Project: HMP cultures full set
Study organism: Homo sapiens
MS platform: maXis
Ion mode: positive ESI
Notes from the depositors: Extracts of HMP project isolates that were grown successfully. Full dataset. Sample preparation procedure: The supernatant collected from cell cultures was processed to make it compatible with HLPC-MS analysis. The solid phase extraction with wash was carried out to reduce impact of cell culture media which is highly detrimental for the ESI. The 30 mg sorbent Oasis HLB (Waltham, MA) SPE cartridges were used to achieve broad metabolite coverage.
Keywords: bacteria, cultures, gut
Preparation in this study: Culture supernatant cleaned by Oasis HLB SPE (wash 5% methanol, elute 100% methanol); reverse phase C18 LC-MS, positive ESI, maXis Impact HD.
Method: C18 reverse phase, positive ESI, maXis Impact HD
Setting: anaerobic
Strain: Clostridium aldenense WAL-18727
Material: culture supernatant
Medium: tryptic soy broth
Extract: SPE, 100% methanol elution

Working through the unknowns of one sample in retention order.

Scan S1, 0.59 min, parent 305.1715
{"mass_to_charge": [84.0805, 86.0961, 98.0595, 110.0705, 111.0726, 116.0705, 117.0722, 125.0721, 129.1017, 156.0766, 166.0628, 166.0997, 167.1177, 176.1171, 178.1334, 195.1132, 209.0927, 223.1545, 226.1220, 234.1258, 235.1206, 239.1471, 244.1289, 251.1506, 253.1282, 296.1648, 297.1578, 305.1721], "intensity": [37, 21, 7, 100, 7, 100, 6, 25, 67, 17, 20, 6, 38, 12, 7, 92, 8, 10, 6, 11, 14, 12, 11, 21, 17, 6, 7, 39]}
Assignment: Low-mass fragments fit 116.0705 C5H10NO2+, 86.0961 C5H12N+, 84.0805 C5H10N+.

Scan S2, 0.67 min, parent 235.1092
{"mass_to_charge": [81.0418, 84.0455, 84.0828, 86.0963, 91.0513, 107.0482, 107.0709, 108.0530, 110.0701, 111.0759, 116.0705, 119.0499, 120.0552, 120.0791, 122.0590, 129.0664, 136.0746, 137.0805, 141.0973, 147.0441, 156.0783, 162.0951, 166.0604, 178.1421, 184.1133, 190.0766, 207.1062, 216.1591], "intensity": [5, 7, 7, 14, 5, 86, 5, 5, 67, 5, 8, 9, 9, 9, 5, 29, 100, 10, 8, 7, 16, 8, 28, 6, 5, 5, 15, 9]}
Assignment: Low-mass fragments fit 116.0705 C5H10NO2+, 86.0963 C5H12N+.

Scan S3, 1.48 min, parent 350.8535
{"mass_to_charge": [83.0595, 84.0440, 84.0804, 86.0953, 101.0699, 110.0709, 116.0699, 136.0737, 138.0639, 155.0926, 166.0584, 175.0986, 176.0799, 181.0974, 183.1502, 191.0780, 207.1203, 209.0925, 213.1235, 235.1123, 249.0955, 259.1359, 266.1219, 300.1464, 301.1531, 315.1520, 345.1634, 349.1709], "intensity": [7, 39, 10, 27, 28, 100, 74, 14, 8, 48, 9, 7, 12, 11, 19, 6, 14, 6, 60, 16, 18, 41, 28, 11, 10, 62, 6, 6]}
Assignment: Low-mass fragments fit 116.0699 C5H10NO2+, 101.0699 C4H9N2O+, 86.0953 C5H12N+, 84.0804 C5H10N+, 84.0440 C4H6NO+.

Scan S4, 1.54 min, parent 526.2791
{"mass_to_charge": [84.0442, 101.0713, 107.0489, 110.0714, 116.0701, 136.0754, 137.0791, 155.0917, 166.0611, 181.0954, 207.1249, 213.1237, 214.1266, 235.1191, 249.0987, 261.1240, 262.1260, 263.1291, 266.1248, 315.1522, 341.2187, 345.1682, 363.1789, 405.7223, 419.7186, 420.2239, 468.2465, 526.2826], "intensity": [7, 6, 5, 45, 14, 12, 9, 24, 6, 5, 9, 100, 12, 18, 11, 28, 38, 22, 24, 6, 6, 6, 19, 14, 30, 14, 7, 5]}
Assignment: Low-mass fragments fit 116.0701 C5H10NO2+, 101.0713 C4H9N2O+, 84.0442 C4H6NO+.

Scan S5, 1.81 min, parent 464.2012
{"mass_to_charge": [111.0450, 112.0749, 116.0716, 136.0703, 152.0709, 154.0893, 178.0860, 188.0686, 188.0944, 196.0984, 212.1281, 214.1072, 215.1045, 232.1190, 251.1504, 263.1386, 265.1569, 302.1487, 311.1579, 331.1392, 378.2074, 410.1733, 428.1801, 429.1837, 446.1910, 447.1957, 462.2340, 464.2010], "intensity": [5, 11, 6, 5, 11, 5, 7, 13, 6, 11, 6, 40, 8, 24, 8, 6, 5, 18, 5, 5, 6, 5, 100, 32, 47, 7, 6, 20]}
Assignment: Neutral losses: H2O to 446.1910, 2 H2O to 428.1801, C6H10O5 to 302.1487. Low-mass fragments fit 152.0709 C8H10NO2+.

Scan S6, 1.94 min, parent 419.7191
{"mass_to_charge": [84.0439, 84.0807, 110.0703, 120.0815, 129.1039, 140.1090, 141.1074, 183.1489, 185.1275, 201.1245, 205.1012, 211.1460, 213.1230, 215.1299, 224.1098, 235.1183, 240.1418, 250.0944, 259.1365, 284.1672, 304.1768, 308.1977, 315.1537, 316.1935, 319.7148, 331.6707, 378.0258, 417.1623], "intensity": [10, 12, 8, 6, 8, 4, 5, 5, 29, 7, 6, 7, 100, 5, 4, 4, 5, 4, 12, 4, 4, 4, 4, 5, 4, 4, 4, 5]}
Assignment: Low-mass fragments fit 120.0815 C8H10N+, 84.0807 C5H10N+, 84.0439 C4H6NO+.

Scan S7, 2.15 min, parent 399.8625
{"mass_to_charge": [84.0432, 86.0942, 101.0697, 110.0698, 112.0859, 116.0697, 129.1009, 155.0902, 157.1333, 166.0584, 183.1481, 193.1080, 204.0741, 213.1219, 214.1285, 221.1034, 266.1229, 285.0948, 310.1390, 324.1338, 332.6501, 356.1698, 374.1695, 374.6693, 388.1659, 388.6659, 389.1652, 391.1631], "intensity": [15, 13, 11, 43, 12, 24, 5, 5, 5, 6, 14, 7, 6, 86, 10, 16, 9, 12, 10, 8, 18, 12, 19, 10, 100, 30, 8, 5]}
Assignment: Low-mass fragments fit 116.0697 C5H10NO2+, 101.0697 C4H9N2O+.

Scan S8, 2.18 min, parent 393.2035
{"mass_to_charge": [84.0408, 84.0773, 86.0928, 110.0663, 116.0662, 120.0755, 129.0967, 155.0851, 162.0961, 166.0549, 181.0891, 207.1160, 213.1152, 214.1184, 235.1094, 236.1104, 266.1151, 273.1518, 276.1609, 287.1495, 294.1049, 321.6734, 339.1898, 363.1637, 364.1658, 380.1550, 380.6570, 391.1590], "intensity": [4, 4, 13, 17, 14, 7, 7, 7, 6, 11, 7, 7, 100, 10, 45, 7, 7, 18, 3, 3, 3, 3, 6, 28, 5, 7, 5, 13], "ann": ["", "", "", "", "", "C3H10N3O2+", "", "C12H11+", "", "", "", "C16H15+", "C14H15NO+•", "", "", "", "", "", "", "", "", "", "C18H23N6O+ (loss of C3H2O)", "", "", "", "", ""]}
Assignment: Ion formula probably C21H25N6O2+.

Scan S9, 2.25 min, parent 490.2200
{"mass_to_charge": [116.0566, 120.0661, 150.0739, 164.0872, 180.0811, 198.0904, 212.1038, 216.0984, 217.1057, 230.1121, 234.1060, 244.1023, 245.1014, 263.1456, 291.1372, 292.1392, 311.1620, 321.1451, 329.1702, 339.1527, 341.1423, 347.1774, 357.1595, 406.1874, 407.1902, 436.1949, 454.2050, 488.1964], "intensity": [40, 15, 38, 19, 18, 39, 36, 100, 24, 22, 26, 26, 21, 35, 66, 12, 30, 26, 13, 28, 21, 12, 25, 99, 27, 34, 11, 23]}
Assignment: Formula candidates: C24H32N3O8+, score 0.10.

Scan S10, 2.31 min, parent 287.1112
{"mass_to_charge": [112.0671, 113.0510, 116.0501, 117.0527, 120.0594, 127.0642, 142.0727, 155.0546, 156.0678, 157.0809, 169.0793, 186.1029, 197.0698, 214.0925, 215.0946], "intensity": [17, 5, 100, 6, 13, 15, 36, 9, 5, 4, 15, 22, 6, 69, 6], "ann": ["", "", "C8H6N+", "", "", "", "", "", "", "", "", "C11H12N3+", "C12H9N2O+ (loss of C2H6N2O2)", "", ""]}
Assignment: Ion formula probably C14H15N4O3+. This scan alone may not settle the call.

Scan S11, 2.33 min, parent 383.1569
{"mass_to_charge": [86.0798, 116.0480, 127.0621, 155.0522, 169.1021, 215.0987, 216.1015, 240.1258, 268.1157, 272.1094, 273.1123], "intensity": [14, 6, 38, 44, 4, 100, 8, 13, 20, 34, 4], "ann": ["", "", "", "", "", "C7H16N2NaO4+", "", "C15H16N2O+•", "", "", ""]}
Assignment: Ion formula probably C19H24N2NaO5+. Another ion of the same compound would help confirm this.

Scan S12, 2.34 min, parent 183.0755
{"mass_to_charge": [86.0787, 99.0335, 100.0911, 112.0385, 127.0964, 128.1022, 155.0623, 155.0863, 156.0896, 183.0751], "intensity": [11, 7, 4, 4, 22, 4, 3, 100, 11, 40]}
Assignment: Ion formula probably C8H11N2O3+. May be an in-source fragment. Much of the strong signal is not assigned to this ion.

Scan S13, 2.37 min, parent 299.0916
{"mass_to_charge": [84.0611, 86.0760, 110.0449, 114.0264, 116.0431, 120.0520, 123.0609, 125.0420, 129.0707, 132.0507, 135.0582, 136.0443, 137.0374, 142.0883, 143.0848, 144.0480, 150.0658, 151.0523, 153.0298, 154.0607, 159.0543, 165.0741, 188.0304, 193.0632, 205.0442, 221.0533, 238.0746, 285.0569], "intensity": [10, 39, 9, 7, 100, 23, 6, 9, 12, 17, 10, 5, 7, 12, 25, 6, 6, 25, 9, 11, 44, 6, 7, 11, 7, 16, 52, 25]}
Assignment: Low-mass fragments fit 143.0848 C11H11+, 129.0707 C10H9+.

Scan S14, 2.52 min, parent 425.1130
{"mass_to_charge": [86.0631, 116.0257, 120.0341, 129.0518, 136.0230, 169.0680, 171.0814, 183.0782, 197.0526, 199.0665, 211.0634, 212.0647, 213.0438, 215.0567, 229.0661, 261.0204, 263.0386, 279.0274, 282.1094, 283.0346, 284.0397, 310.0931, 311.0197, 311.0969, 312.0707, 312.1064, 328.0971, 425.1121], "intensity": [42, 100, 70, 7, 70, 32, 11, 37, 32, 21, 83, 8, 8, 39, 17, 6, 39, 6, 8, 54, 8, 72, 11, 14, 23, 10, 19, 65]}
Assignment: Formula candidates: C17H21N4O7S+, score 0.09.

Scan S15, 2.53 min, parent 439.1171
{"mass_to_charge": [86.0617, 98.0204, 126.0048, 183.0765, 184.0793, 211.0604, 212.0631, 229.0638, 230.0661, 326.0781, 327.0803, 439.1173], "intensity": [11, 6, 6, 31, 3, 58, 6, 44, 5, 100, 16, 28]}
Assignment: Formula candidates: C19H23N2O8S+, score 0.22.

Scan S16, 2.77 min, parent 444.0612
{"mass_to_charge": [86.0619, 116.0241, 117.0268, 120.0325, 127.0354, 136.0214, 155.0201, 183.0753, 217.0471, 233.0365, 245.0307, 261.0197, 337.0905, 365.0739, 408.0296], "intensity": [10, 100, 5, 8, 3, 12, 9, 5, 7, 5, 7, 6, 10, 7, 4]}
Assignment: Formula candidates: C21H13F3N3O3S+, score 0.53. The first would be C21H12F3N3O3S as [M+H]+. If C21H13F3N3O3S+: assigned ions: 365.0739 C20H11F2N2O3+, 245.0307 C13H4F3N2+.

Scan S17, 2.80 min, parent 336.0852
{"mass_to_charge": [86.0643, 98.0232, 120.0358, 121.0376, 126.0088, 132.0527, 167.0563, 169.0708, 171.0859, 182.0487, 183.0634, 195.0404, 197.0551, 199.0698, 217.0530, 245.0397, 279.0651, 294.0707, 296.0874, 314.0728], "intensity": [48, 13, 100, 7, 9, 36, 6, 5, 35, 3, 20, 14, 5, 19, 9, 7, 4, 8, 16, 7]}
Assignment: Low-mass fragments fit 171.0859 C6H11N4O2+, 98.0232 C4H4NO2+.

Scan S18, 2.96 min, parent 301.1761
{"mass_to_charge": [81.0494, 84.0604, 85.0638, 129.0700, 130.0549, 131.0565, 141.9967, 147.0771, 148.0807, 155.1039, 184.0282, 238.1588, 265.1650, 283.1691, 284.1524, 301.1769], "intensity": [2, 41, 3, 54, 21, 2, 2, 38, 4, 4, 2, 6, 2, 5, 5, 100], "ann": ["", "", "", "C10H9+", "", "", "", "C5H11N2O3+", "", "", "", "", "", "", "", "precursor"]}
Assignment: Likely formula C14H24N2O5 ([M+H]+, ion C14H25N2O5+). Likely class: Carboxylic acids and derivatives.

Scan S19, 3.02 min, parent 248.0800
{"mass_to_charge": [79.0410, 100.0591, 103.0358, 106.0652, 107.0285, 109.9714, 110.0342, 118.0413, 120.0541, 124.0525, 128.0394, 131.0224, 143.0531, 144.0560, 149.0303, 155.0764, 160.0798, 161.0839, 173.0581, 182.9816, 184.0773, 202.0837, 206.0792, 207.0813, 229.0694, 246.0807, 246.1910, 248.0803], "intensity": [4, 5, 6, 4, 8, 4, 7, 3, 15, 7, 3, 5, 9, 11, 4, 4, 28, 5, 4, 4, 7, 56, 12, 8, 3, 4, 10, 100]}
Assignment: Low-mass fragments fit 106.0652 C7H8N+.
